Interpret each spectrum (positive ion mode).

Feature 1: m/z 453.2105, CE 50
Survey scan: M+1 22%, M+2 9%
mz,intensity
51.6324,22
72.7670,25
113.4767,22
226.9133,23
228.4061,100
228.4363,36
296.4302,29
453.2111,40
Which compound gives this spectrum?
Ion formula C19H34KN4O6+; adduct and structure open. Another ion of the same compound would help confirm this. Some main peaks are unassigned, so the spectrum may be mixed. RT = 5.6 min

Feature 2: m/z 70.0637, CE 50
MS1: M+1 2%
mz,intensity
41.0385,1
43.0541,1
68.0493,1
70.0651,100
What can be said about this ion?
Tentative composition C4H8N+. (p = 0.88). RT = 5.8 min.
Peak assignments: m/z 41.0385 C3H5+; m/z 43.0541 C3H7+; m/z 70.0651 precursor

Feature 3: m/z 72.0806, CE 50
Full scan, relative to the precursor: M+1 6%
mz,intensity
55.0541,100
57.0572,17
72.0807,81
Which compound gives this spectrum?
Ion formula C4H10N+; adduct and structure open. (p = 1.00). RT = 5.6 min.
Peak assignments: m/z 55.0541 C4H7+; m/z 72.0807 precursor

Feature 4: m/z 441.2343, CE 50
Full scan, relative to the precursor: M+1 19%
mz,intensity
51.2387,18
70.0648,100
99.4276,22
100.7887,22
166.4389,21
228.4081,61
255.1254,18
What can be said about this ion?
Ion formula C20H33N4O7+; adduct and structure open. A better scan would help confirm this. Some main peaks are unassigned, so the spectrum may be mixed. RT = 5.9 min

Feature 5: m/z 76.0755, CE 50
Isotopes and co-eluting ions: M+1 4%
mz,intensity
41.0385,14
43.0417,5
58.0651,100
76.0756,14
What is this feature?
Likely 1-Amino-2-propanol, CC(O)CN (C3H9NO, [M+H]+). (p = 0.71). RT = 6.0 min.
Peak assignments: m/z 41.0385 C3H5+; m/z 58.0651 C3H8N+; m/z 76.0756 precursor
Structure candidates for C3H9NO [M+H]+, most likely first: 1-Amino-2-propanol, CC(O)CN, p=71%; Alaninol, CC(N)CO, p=3%; other, p=26%

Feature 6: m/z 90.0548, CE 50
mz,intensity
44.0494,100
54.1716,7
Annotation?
Ion formula C3H8NO2+; adduct and structure open. A better scan would help confirm this. (p = 0.98). RT = 6.0 min.
Peak assignments: m/z 44.0494 C2H6N+
Structure candidates for C3H7NO2 [M+H]+, most likely first: Alanine, CC(N)C(=O)O, p=29%; other, p=71%

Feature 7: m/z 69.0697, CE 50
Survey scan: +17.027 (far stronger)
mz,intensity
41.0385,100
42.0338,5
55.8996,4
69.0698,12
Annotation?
Tentative composition C5H9+. May be an in-source fragment. (p = 0.80). RT = 5.6 min.
Peak assignments: m/z 41.0385 C3H5+; m/z 69.0698 precursor

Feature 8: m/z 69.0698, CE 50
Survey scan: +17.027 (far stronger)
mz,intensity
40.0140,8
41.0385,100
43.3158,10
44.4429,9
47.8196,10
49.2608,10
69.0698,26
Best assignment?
Ion formula C5H9+; adduct and structure open. A better scan would help confirm this. (p = 0.93). RT = 5.8 min.
Peak assignments: m/z 41.0385 C3H5+; m/z 69.0698 precursor

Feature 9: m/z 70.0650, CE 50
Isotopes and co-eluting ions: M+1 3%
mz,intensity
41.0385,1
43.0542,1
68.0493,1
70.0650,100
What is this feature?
Ion formula C4H8N+; adduct and structure open. May be an in-source fragment. (p = 0.99). RT = 5.8 min.
Peak assignments: m/z 41.0385 C3H5+; m/z 43.0542 C3H7+; m/z 70.0650 precursor

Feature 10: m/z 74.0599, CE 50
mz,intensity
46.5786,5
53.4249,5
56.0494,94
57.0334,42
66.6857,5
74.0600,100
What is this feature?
Ion formula C3H8NO+; adduct and structure open. May be an in-source fragment. (p = 1.00). RT = 5.7 min.
Peak assignments: m/z 56.0494 C3H6N+; m/z 57.0334 C3H5O+; m/z 74.0600 precursor

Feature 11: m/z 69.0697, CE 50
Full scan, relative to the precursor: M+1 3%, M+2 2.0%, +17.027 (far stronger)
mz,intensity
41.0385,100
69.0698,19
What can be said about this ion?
Tentative composition C5H9+. May be an in-source fragment. (p = 0.88). RT = 5.4 min.
Peak assignments: m/z 41.0385 C3H5+; m/z 69.0698 precursor

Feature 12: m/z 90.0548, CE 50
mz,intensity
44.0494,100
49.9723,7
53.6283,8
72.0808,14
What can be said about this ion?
Ion formula C3H8NO2+; adduct and structure open. Class: Carboxylic acids and derivatives. May be an in-source fragment. (p = 1.00). RT = 5.8 min.
Peak assignments: m/z 44.0494 C2H6N+

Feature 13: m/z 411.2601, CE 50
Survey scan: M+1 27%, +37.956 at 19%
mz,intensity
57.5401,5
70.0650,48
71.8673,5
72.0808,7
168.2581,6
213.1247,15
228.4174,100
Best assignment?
Ion formula C20H35N4O5+; adduct and structure open. Some main peaks are unassigned, so the spectrum may be mixed. RT = 5.6 min

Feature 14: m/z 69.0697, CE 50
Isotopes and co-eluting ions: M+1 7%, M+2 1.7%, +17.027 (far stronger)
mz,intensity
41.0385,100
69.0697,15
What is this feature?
Tentative composition C5H9+. (p = 0.88). RT = 5.5 min.
Peak assignments: m/z 41.0385 C3H5+; m/z 69.0697 precursor
Structure candidates for C5H10O [M+H-H2O]+, most likely first: 2-methyl-3-buten-2-ol, C=CC(C)(C)O, p=11%; PRENOL, CC(C)=CCO, p=4%; other, p=85%

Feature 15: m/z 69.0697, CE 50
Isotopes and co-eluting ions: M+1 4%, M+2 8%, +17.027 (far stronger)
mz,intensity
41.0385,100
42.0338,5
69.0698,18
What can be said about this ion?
Tentative composition C5H9+. (p = 0.88). RT = 5.6 min.
Peak assignments: m/z 41.0385 C3H5+; m/z 69.0698 precursor
Structure candidates for C5H10O [M+H-H2O]+, most likely first: 2-methyl-3-buten-2-ol, C=CC(C)(C)O, p=11%; PRENOL, CC(C)=CCO, p=4%; other, p=85%

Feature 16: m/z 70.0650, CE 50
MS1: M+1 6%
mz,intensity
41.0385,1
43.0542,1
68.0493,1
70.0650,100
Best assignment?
Ion formula C4H8N+; adduct and structure open. May be an in-source fragment. (p = 0.99). RT = 5.9 min.
Peak assignments: m/z 41.0385 C3H5+; m/z 43.0542 C3H7+; m/z 70.0650 precursor

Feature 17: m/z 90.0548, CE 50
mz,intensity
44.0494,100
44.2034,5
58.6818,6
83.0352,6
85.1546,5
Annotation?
Ion formula C3H8NO2+; adduct and structure open. A better scan would help confirm this. (p = 0.97). RT = 5.6 min.
Peak assignments: m/z 44.0494 C2H6N+
Structure candidates for C3H7NO2 [M+H]+, most likely first: Alanine, CC(N)C(=O)O, p=6%; beta-Alanine, NCCC(=O)O, p=3%; Sarcosine, CNCC(=O)O, p=3%; other, p=88%

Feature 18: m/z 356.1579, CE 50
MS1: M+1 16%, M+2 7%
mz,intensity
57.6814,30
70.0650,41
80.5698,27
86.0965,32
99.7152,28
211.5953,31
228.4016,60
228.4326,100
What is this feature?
Ion formula C14H27KN3O5+; adduct and structure open. Another ion of the same compound would help confirm this. Some main peaks are unassigned, so the spectrum may be mixed. RT = 5.9 min

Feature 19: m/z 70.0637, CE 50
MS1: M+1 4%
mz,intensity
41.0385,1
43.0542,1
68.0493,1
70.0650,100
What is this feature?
Tentative composition C4H8N+. (p = 0.88). RT = 5.9 min.
Peak assignments: m/z 41.0385 C3H5+; m/z 43.0542 C3H7+; m/z 70.0650 precursor

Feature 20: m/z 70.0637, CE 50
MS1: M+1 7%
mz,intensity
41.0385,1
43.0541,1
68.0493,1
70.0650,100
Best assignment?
Tentative composition C4H8N+. (p = 0.88). RT = 5.8 min.
Peak assignments: m/z 41.0385 C3H5+; m/z 43.0541 C3H7+; m/z 70.0650 precursor

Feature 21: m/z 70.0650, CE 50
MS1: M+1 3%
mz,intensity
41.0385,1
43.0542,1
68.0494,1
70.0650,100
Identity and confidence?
Ion formula C4H8N+; adduct and structure open. May be an in-source fragment. (p = 0.99). RT = 5.7 min.
Peak assignments: m/z 41.0385 C3H5+; m/z 43.0542 C3H7+; m/z 70.0650 precursor

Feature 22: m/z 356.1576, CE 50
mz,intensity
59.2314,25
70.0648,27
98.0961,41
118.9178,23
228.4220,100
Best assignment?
Ion formula C14H27KN3O5+; adduct and structure open. Another ion of the same compound would help confirm this. Some main peaks are unassigned, so the spectrum may be mixed. RT = 5.6 min

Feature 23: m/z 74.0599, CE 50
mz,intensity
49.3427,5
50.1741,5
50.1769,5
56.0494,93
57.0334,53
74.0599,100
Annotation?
Ion formula C3H8NO+; adduct and structure open. May be an in-source fragment. (p = 1.00). RT = 5.6 min.
Peak assignments: m/z 56.0494 C3H6N+; m/z 57.0334 C3H5O+; m/z 74.0599 precursor

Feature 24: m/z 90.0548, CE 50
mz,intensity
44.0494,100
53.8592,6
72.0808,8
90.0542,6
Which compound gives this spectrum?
Ion formula C3H8NO2+; adduct and structure open. May be an in-source fragment. (p = 1.00). RT = 5.6 min.
Peak assignments: m/z 44.0494 C2H6N+; m/z 90.0542 precursor

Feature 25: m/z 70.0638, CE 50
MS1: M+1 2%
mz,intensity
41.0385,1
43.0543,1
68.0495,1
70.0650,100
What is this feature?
Tentative composition C4H8N+. (p = 0.88). RT = 6.0 min.
Peak assignments: m/z 41.0385 C3H5+; m/z 43.0543 C3H7+; m/z 70.0650 precursor

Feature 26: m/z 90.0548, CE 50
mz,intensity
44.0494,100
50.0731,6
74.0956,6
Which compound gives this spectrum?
Likely formula C3H7NO2 ([M+H]+, ion C3H8NO2+). A better scan would help confirm this. (p = 0.78). RT = 5.7 min.
Peak assignments: m/z 44.0494 C2H6N+
Structure candidates for C3H7NO2 [M+H]+, most likely first: Alanine, CC(N)C(=O)O, p=31%; beta-Alanine, NCCC(=O)O, p=3%; Sarcosine, CNCC(=O)O, p=3%; other, p=63%

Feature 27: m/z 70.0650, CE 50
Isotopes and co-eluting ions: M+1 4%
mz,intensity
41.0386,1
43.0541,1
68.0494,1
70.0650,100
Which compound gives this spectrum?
Ion formula C4H8N+; adduct and structure open. (p = 0.99). RT = 5.9 min.
Peak assignments: m/z 41.0386 C3H5+; m/z 43.0541 C3H7+; m/z 70.0650 precursor

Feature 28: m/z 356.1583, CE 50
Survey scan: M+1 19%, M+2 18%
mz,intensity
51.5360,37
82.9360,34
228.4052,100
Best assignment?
Tentative composition C14H27KN3O5+. Another ion of the same compound would help confirm this. Some main peaks are unassigned, so the spectrum may be mixed. RT = 5.8 min

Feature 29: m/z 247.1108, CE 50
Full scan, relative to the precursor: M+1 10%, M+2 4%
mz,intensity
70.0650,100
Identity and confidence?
Tentatively Methionylproline, CSCCC(N)C(=O)N1CCCC1C(=O)O or a related isomer (C10H18N2O3S, [M+H]+). Class: Carboxylic acids and derivatives. A better scan would help confirm this. (p = 0.68). RT = 6.0 min.
Peak assignments: m/z 70.0650 C4H8N+
Structure candidates for C10H18N2O3S [M+H]+, most likely first: Methionylproline, CSCCC(N)C(=O)N1CCCC1C(=O)O, p=68%; Prolyl-Methionine, CSCCC(NC(=O)C1CCCN1)C(=O)O, p=4%; other, p=28%

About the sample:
Sample origin: Escherichia coli
Mass spectrometer: Thermo Orbitrap Exploris 240
Strain: clinical isolate
Treatment: untreated growth control
Material: culture supernatant
Time: 2 h
Sample: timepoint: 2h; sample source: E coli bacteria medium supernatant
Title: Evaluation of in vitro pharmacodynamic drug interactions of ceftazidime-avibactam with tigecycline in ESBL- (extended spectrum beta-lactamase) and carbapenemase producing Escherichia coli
